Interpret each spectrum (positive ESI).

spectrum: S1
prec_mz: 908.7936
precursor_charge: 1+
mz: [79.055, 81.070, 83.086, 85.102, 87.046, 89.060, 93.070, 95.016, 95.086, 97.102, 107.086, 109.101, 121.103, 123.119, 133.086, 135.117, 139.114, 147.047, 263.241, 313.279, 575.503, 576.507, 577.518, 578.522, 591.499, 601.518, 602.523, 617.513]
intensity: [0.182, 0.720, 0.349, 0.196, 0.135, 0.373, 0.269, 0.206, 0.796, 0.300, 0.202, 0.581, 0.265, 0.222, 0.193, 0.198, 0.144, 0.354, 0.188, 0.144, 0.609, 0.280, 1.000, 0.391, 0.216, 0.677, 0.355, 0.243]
annotation: ["C6H7+", "C6H9+", "C6H11+", "C6H13+", null, null, "C7H9+", null, "C7H11+", "C7H13+", "C8H11+", "C8H13+", null, null, null, "C10H15+", null, null, null, null, "C37H67O4+", null, "C37H69O4+", null, "C37H67O5+", null, null, null]
Call: Tentative composition C55H106NO8+. tR 419 s.

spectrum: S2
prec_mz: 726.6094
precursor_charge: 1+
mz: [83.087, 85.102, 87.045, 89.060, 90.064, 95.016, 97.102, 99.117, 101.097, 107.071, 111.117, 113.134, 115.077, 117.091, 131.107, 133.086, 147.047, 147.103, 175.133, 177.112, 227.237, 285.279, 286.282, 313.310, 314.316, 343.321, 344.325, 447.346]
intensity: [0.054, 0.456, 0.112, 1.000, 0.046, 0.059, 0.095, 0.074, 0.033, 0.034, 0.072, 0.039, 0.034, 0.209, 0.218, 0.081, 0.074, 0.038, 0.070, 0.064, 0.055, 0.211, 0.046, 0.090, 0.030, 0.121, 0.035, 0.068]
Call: Fragments with one fitting formula: 131.107 C7H15O2+, 117.091 C6H13O2+, 111.117 C8H15+, 99.117 C7H15+, 97.102 C7H13+, 89.060 C4H9O2+, 87.045 C4H7O2+, 85.102 C6H13+. No confident formula. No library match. tR 401 s.

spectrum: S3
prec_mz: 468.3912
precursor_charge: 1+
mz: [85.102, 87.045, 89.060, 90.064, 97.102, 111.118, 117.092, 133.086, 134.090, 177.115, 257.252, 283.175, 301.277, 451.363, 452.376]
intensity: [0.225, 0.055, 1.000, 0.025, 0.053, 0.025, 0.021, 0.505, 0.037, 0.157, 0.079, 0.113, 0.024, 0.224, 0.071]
annotation: ["C6H13+", null, null, null, null, null, null, null, null, null, null, "C12H27O7+", null, "C24H51O7+ (NH3 lost)", null]
Call: C24H54NO7+; most likely C24H50O7 as [M+NH4]+. No structure assigned. Likely class: Organooxygen compounds. Estimated probability 0.81. tR 416 s.
Chance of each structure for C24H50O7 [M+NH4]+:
- Hexaethylene glycol monododecyl ether, CCCCCCCCCCCCOCCOCCOCCOCCOCCOCCO (0.20)
- CCCCCCCCCCC(C)OCCOCCOCCOCCOCCOCCO (in silico) (0.05)
- something else (0.75)

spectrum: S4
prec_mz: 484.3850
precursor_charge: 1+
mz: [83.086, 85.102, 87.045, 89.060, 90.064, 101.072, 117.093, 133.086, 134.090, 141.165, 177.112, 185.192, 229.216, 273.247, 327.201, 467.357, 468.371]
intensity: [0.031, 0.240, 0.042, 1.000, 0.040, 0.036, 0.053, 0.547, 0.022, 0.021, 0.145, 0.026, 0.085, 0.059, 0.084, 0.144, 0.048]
annotation: [null, "C6H13+", "C4H7O2+", "C4H9O2+", null, null, null, null, null, null, null, null, "C14H29O2+", null, "C14H31O8+", "C24H51O8+ (NH3 lost)", null]
Call: Tentatively CCCCCCCCCCOCCOCCOCCOCCOCCOCCOCCO or a related isomer (C24H50O8, [M+NH4]+). Likely class: Organooxygen compounds. Estimated probability 0.53. tR 416 s.
Chance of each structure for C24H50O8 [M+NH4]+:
- CCCCCCCCCCOCCOCCOCCOCCOCCOCCOCCO (0.38)
- something else (0.62)

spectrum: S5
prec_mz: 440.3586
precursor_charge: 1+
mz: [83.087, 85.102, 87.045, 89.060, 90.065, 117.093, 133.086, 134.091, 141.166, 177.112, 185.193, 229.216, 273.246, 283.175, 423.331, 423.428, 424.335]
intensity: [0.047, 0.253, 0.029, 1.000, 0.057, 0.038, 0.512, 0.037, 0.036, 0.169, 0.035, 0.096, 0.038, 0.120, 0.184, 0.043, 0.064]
annotation: [null, "C6H13+", null, "C4H9O2+", null, null, null, null, null, null, null, "C14H29O2+", null, "C12H27O7+", "C22H47O7+ (NH3 lost)", null, null]
Call: Tentatively CCCCCCCCCCOCCOCCOCCOCCOCCOCCO or a related isomer (C22H46O7, [M+NH4]+). Likely class: Organooxygen compounds. Estimated probability 0.51. tR 406 s.
Chance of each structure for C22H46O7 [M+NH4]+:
- CCCCCCCCCCOCCOCCOCCOCCOCCOCCO (0.33)
- CC(C)CCCCCCCOCCOCCOCCOCCOCCOCCO (0.06)
- something else (0.61)

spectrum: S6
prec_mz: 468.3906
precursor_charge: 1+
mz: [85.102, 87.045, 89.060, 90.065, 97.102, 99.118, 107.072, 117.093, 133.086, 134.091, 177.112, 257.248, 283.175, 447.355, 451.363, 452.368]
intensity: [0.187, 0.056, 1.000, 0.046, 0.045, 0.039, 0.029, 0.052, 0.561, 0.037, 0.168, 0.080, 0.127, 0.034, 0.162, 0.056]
annotation: ["C6H13+", "C4H7O2+", null, null, null, null, null, null, null, null, null, "C16H33O2+", "C12H27O7+", null, "C24H51O7+ (NH3 lost)", null]
Call: C24H54NO7+; most likely C24H50O7 as [M+NH4]+. No structure assigned. Likely class: Organooxygen compounds. Estimated probability 0.81. tR 404 s.
Chance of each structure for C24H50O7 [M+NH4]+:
- Hexaethylene glycol monododecyl ether, CCCCCCCCCCCCOCCOCCOCCOCCOCCOCCO (0.20)
- CCCCCCCCCCC(C)OCCOCCOCCOCCOCCOCCO (in silico) (0.05)
- something else (0.75)

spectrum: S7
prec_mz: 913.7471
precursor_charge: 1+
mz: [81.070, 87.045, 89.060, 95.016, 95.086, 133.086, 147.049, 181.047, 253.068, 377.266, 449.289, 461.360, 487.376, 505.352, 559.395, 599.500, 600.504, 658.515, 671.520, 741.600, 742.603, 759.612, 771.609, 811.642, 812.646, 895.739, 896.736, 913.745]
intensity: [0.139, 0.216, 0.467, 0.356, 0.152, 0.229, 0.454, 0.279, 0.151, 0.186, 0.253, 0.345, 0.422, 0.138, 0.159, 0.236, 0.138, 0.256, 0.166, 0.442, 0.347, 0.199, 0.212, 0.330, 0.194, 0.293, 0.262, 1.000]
annotation: ["C6H9+", "C4H7O2+", null, null, "C7H11+", null, null, "C7H10NaO4+", "C10H14NaO6+", "C21H38NaO4+", null, "C27H50NaO4+", "C29H52NaO4+", null, null, "C37H68NaO4+", null, "C39H71NaO6+•", null, "C45H82NaO6+", null, null, "C46H84NaO7+", "C49H88NaO7+", null, "C55H100NaO7+ (H2O lost)", null, "C55H102NaO8+ precursor"]
Call: C55H102NaO8+; most likely C55H102O8 as [M+Na]+. No structure assigned. A better scan would help confirm this. Estimated probability 0.73. tR 419 s.

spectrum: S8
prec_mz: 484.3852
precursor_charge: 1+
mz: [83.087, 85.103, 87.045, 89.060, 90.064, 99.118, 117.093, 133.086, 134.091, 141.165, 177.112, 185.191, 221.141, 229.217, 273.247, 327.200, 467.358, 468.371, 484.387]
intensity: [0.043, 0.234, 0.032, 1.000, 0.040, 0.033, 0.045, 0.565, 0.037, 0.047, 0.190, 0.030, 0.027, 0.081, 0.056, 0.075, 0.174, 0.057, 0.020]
annotation: [null, null, null, "C4H9O2+", null, null, null, null, null, null, null, null, null, "C14H29O2+", null, "C14H31O8+", "C24H51O8+ (NH3 lost)", null, "C24H54NO8+ precursor"]
Call: Tentatively CCCCCCCCCCOCCOCCOCCOCCOCCOCCOCCO or a related isomer (C24H50O8, [M+NH4]+). Likely class: Organooxygen compounds. Estimated probability 0.53. tR 407 s.
Chance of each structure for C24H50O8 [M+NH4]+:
- CCCCCCCCCCOCCOCCOCCOCCOCCOCCOCCO (0.39)
- something else (0.61)

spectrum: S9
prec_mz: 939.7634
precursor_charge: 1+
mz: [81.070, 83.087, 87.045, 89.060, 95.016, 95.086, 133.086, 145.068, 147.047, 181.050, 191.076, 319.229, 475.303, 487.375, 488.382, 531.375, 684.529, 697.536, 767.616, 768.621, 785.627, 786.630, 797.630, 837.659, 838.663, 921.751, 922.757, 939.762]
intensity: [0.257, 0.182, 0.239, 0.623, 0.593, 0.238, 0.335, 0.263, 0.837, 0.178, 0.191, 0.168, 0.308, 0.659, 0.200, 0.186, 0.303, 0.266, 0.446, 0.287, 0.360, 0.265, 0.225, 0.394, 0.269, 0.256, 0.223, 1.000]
annotation: ["C6H9+", null, "C4H7O2+", null, null, "C7H11+", null, null, null, "C9H9O4+", null, null, "C26H44NaO6+", "C29H52NaO4+", null, null, "C41H73NaO6+•", "C42H74NaO6+", "C47H84NaO6+", null, null, null, "C48H86NaO7+", "C51H90NaO7+", null, "C57H102NaO7+ (H2O lost)", "C57H103NaO7+•", "C57H104NaO8+ precursor"]
Call: Tentative composition C57H104NaO8+. A better scan would help confirm this. Estimated probability 0.79. tR 422 s.

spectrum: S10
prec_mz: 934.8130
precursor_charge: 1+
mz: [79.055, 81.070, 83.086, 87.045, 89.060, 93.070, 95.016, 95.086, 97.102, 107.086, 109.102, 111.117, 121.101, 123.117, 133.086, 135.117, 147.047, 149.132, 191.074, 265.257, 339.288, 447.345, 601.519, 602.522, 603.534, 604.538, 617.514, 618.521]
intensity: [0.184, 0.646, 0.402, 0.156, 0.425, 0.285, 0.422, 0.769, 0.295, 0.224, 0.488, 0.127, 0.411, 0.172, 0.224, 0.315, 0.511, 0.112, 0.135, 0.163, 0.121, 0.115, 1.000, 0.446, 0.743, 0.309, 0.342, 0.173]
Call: Fragments with one fitting formula: 149.132 C11H17+, 135.117 C10H15+, 123.117 C9H15+, 121.101 C9H13+, 111.117 C8H15+, 109.102 C8H13+, 107.086 C8H11+, 97.102 C7H13+, 95.086 C7H11+, 93.070 C7H9+, 89.060 C4H9O2+, 87.045 C4H7O2+, 83.086 C6H11+, 81.070 C6H9+, 79.055 C6H7+. No confident formula. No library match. tR 404 s.

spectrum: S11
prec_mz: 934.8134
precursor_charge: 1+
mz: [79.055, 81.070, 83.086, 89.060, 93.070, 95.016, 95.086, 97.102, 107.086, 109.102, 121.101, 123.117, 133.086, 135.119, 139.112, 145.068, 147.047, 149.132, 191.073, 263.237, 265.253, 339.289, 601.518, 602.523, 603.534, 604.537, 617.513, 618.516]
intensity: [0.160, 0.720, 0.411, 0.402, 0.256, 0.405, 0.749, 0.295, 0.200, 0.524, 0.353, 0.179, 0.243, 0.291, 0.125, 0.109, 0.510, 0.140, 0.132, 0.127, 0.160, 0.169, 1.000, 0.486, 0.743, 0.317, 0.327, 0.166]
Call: Fragments with one fitting formula: 149.132 C11H17+, 139.112 C9H15O+, 123.117 C9H15+, 121.101 C9H13+, 109.102 C8H13+, 107.086 C8H11+, 97.102 C7H13+, 95.086 C7H11+, 93.070 C7H9+, 89.060 C4H9O2+, 83.086 C6H11+, 81.070 C6H9+, 79.055 C6H7+. No confident formula. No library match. tR 419 s.

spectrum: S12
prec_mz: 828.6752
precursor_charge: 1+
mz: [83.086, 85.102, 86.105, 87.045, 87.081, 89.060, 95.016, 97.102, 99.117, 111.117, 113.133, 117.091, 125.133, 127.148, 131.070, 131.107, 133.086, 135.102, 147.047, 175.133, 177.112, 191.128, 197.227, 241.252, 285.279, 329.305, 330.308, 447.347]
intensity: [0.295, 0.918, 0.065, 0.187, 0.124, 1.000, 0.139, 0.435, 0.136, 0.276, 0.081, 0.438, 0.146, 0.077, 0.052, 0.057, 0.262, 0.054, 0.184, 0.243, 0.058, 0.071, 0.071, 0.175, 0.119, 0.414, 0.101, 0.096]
annotation: ["C6H11+", "C6H13+", null, "C4H7O2+", "C5H11O+", null, null, "C7H13+", "C7H15+", "C8H15+", "C8H17+", "C6H13O2+", "C9H17+", "C9H19+", "C6H11O3+", "C7H15O2+", null, "C6H15O3+", null, "C9H19O3+", null, "C9H19O4+", "C14H29+", "C16H33O+", "C18H37O2+", "C20H41O3+", null, "C28H47O4+"]
Call: C44H94NO12+; most likely C44H90O12 as [M+NH4]+. No structure assigned. Estimated probability 0.71. tR 402 s.

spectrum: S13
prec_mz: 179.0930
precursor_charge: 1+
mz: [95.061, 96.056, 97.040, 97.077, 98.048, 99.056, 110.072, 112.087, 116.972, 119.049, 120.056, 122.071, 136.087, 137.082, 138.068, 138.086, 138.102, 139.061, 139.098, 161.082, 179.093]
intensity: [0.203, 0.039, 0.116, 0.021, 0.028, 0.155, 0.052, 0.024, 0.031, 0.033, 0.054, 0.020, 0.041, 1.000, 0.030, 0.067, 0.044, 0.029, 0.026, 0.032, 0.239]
annotation: ["C5H7N2+ (C3H4N2O lost)", null, "C4H5N2O+ (C4H6N2 lost)", null, null, "C4H7N2O+ (C4H4N2 lost)", "C5H8N3+ (C3H3NO lost)", null, null, null, "C6H6N3+ (C2H5NO lost)", null, "C7H10N3+ (HNCO lost)", "C6H9N4+ (C2H2O lost)", null, null, null, null, null, null, "C8H11N4O+ precursor"]
Call: C8H11N4O+; most likely C8H10N4O as [M+H]+. No structure assigned. Estimated probability 0.83. tR 419 s.

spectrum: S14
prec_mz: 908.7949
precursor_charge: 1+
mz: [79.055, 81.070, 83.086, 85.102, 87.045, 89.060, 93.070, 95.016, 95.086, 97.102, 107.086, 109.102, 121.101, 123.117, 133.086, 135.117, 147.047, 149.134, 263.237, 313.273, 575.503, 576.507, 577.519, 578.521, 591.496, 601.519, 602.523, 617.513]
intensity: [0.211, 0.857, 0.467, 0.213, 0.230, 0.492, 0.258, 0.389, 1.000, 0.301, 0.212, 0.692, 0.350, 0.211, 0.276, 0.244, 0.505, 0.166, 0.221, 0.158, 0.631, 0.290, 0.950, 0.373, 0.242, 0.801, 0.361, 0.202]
annotation: ["C6H7+", "C6H9+", "C6H11+", "C6H13+", "C4H7O2+", null, "C7H9+", null, "C7H11+", "C7H13+", "C8H11+", "C8H13+", "C9H13+", "C9H15+", null, "C10H15+", null, null, "C18H31O+", "C19H37O3+", "C37H67O4+", null, "C37H69O4+", null, "C37H67O5+", null, null, null]
Call: Tentative composition C55H106NO8+. tR 413 s.

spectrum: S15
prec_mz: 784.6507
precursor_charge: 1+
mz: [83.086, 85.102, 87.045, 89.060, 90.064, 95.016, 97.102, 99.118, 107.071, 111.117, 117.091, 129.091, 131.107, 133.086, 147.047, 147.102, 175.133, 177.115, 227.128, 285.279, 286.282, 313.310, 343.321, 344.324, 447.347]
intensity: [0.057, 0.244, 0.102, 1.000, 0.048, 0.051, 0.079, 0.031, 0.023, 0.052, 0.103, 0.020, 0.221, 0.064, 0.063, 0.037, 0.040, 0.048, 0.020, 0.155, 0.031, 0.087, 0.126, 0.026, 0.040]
annotation: ["C6H11+", "C6H13+", "C4H7O2+", null, null, null, "C7H13+", null, null, "C8H15+", "C6H13O2+", null, "C7H15O2+", null, null, null, null, null, null, "C18H37O2+", null, "C20H41O2+", "C21H43O3+", null, null]
Call: Tentative composition C42H90NO11+. Estimated probability 0.60. tR 406 s.

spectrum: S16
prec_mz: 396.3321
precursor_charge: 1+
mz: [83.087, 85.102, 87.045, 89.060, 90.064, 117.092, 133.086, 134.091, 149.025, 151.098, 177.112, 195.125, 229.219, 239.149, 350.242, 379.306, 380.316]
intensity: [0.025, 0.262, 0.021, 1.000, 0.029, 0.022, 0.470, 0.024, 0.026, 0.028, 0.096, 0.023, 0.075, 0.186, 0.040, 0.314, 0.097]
annotation: [null, "C6H13+", null, "C4H9O2+", null, null, null, null, null, null, null, null, null, "C10H23O6+", null, "C20H43O6+ (NH3 lost)", null]
Call: Tentatively 2-[2-[2-[2-(2-decoxyethoxy)ethoxy]ethoxy]ethoxy]ethanol, CCCCCCCCCCOCCOCCOCCOCCOCCO or a related isomer (C20H42O6, [M+NH4]+). Likely class: Organooxygen compounds. Estimated probability 0.52. tR 414 s.
Chance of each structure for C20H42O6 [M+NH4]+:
- 2-[2-[2-[2-(2-decoxyethoxy)ethoxy]ethoxy]ethoxy]ethanol, CCCCCCCCCCOCCOCCOCCOCCOCCO (0.32)
- CCCCC(C)CCCCOCCOCCOCCOCCOCCO (0.06)
- CCCCCCC(C)CCOCCOCCOCCOCCOCCO (0.05)
- CC(C)CCCCCCCOCCOCCOCCOCCOCCO (0.04)
- CCCCCC(C)CCCOCCOCCOCCOCCOCCO (0.04)
- something else (0.49)

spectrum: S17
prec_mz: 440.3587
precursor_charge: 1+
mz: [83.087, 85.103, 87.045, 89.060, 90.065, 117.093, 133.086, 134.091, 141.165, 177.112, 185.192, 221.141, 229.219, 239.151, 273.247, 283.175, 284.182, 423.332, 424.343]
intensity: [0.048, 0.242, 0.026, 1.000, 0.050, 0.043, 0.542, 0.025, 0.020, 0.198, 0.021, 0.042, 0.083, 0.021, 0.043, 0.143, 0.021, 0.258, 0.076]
annotation: [null, null, null, "C4H9O2+", null, null, null, null, null, null, null, null, null, null, null, "C12H27O7+", null, "C22H47O7+ (NH3 lost)", null]
Call: Tentatively CCCCCCCCCCOCCOCCOCCOCCOCCOCCO or a related isomer (C22H46O7, [M+NH4]+). Likely class: Organooxygen compounds. Estimated probability 0.51. tR 415 s.
Chance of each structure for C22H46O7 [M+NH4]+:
- CCCCCCCCCCOCCOCCOCCOCCOCCOCCO (0.33)
- CC(C)CCCCCCCOCCOCCOCCOCCOCCOCCO (0.06)
- something else (0.61)

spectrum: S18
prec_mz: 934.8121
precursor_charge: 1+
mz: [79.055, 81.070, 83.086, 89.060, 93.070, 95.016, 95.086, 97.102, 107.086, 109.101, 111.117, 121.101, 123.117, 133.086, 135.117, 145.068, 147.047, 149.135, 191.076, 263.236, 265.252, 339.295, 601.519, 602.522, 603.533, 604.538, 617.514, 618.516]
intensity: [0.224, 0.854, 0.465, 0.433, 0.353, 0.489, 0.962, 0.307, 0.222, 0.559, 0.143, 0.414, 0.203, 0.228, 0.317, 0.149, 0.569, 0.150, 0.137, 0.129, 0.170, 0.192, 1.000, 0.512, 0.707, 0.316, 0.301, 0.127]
annotation: ["C6H7+", "C6H9+", "C6H11+", null, "C7H9+", null, "C7H11+", "C7H13+", "C8H11+", "C8H13+", "C8H15+", "C9H13+", "C9H15+", null, "C10H15+", null, null, null, null, null, "C18H33O+", null, "C39H69O4+", null, "C39H71O4+", null, "C39H69O5+", null]
Call: C57H108NO8+; most likely C57H104O8 as [M+NH4]+. No structure assigned. Estimated probability 0.77. tR 413 s.

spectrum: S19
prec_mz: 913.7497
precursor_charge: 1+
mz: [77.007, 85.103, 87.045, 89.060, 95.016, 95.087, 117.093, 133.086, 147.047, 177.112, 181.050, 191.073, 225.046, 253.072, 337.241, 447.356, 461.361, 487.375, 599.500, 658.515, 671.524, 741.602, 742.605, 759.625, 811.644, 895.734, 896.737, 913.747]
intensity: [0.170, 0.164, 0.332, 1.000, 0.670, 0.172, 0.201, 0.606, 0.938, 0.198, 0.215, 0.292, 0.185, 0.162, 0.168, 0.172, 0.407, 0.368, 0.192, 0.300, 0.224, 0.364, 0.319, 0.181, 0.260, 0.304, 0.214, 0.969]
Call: Tentative composition C55H102NaO8+. A better scan would help confirm this. tR 414 s.

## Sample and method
Source given for the study: environmental samples
Instrument: Q-Exactive
Preparation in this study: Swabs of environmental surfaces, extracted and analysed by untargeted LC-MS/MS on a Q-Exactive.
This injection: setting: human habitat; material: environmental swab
Project: MS Human Habitat Group 2
